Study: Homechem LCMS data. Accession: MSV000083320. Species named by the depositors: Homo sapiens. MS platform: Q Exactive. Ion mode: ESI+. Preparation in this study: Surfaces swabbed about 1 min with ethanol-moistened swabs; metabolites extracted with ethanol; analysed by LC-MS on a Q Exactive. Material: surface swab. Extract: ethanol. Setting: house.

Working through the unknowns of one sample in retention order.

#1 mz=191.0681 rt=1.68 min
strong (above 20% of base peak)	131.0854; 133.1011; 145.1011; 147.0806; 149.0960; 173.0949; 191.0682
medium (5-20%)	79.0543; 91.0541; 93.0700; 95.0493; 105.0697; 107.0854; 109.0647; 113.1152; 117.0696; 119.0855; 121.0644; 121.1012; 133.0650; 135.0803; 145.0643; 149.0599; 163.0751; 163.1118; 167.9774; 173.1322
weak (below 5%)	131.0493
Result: Best ion formula, uncertain: C9H12NaO3+. This ion alone may not settle the call.

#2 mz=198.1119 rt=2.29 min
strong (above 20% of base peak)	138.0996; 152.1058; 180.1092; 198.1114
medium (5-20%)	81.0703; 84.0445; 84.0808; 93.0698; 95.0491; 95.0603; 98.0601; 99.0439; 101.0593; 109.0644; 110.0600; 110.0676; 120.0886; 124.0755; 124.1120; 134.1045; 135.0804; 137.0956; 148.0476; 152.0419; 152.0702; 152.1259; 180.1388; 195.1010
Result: Best ion formula, uncertain: C10H16NO3+.

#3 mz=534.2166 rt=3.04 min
strong (above 20% of base peak)	211.0964 [C11H15O4+]
medium (5-20%)	85.0284 [C4H5O2+]; 99.0440 [C5H7O2+]; 103.0387 [C4H7O3+]; 109.0285 [C6H5O2+]; 125.0956; 127.0391 [C6H7O3+]; 155.0688; 167.0704 [C9H11O3+]; 168.0738
weak (below 5%)	145.0491 [C6H9O4+]; 223.9091
Result: Ion C23H36NO13+, likely [M+NH4]+ of C23H32O13; structure open. (p = 0.84)

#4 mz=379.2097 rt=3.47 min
strong (above 20% of base peak)	379.2105 [C19H32NaO6+ (precursor)]
medium (5-20%)	93.0700 [C7H9+]; 107.0855 [C8H11+]; 109.0647 [C7H9O+]; 123.0804; 125.0596 [C7H9O2+]; 149.0961 [C10H13O+]; 209.1171 [C12H17O3+ loss of C7H15NaO3]
weak (below 5%)	81.0702 [C6H9+]; 95.0491 [C6H7O+]; 95.0854 [C7H11+]; 97.0647 [C6H9O+]; 99.0441 [C5H7O2+]; 105.0700 [C8H9+]; 119.0854 [C9H11+]; 121.1011; 125.0961; 127.1117 [C8H15O+]; 133.1011; 135.0803; 145.1012 [C11H13+]; 147.1172 [C11H15+]; 153.0914 [C9H13O2+]; 159.1169 [C12H15+]; 163.1117 [C11H15O+]; 191.1071 [C12H15O2+ loss of C7H17NaO4]; 361.1982 [C19H30NaO5+ loss of H2O]; 361.2373
Result: Best ion formula, uncertain: C19H32NaO6+. This ion alone may not settle the call. (p = 0.85)

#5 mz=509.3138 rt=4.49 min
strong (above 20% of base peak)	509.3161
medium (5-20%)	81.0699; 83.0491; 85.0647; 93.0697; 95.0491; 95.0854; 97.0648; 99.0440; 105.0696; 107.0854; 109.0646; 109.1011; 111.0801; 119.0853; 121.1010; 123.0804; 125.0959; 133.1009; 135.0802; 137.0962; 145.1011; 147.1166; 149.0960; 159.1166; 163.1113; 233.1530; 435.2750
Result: Fragments with one fitting formula: 159.1166 C12H15+, 149.0960 C10H13O+, 147.1166 C11H15+, 145.1011 C11H13+, 137.0962 C9H13O+, 119.0853 C9H11+, 109.1011 C8H13+, 109.0646 C7H9O+, 107.0854 C8H11+, 105.0696 C8H9+, 99.0440 C5H7O2+, 97.0648 C6H9O+, 95.0854 C7H11+, 95.0491 C6H7O+, 93.0697 C7H9+, 85.0647 C5H9O+, 83.0491 C5H7O+, 81.0699 C6H9+.

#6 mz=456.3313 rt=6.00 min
strong (above 20% of base peak)	91.0541 [C7H7+]; 93.0698 [C7H9+]
medium (5-20%)	81.0699 [C6H9+]; 83.0855 [C6H11+]; 95.0491 [C6H7O+]; 95.0855 [C7H11+]; 97.0647 [C6H9O+]; 105.0698 [C8H9+]; 107.0855 [C8H11+]; 109.1013 [C8H13+]; 111.0802 [C7H11O+]; 119.0853 [C9H11+]; 121.1012; 123.0804; 123.1167 [C9H15+]; 133.1008; 135.1164 [C10H15+]; 137.0958 [C9H13O+]; 137.1324 [C10H17+]; 147.1164 [C11H15+]; 149.0961 [C10H13O+]; 151.1118 [C10H15O+]; 163.1116 [C11H15O+]; 181.1222 [C11H17O2+]; 207.1379 [C13H19O2+]; 216.1463; 260.1716; 438.3427
Result: Best ion formula, uncertain: C25H46NO6+. This spectrum alone may not be enough to confirm it. (p = 0.64)

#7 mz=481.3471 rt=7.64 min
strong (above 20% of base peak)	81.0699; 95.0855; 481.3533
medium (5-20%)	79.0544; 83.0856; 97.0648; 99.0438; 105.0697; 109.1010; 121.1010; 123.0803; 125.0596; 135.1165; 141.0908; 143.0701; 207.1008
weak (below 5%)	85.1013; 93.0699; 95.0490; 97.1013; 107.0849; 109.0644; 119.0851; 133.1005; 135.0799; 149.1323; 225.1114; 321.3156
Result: Fragments with one fitting formula: 149.1323 C11H17+, 143.0701 C7H11O3+, 141.0908 C8H13O2+, 135.1165 C10H15+, 125.0596 C7H9O2+, 119.0851 C9H11+, 109.1010 C8H13+, 107.0849 C8H11+, 105.0697 C8H9+, 97.1013 C7H13+, 97.0648 C6H9O+, 95.0855 C7H11+, 95.0490 C6H7O+, 93.0699 C7H9+, 85.1013 C6H13+, 83.0856 C6H11+, 81.0699 C6H9+, 79.0544 C6H7+.

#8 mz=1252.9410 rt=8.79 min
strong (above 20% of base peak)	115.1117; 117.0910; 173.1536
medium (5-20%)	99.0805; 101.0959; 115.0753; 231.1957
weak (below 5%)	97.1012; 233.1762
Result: Fragments with one fitting formula: 173.1536 C10H21O2+, 117.0910 C6H13O2+, 115.1117 C7H15O+, 115.0753 C6H11O2+, 101.0959 C6H13O+, 99.0805 C6H11O+.
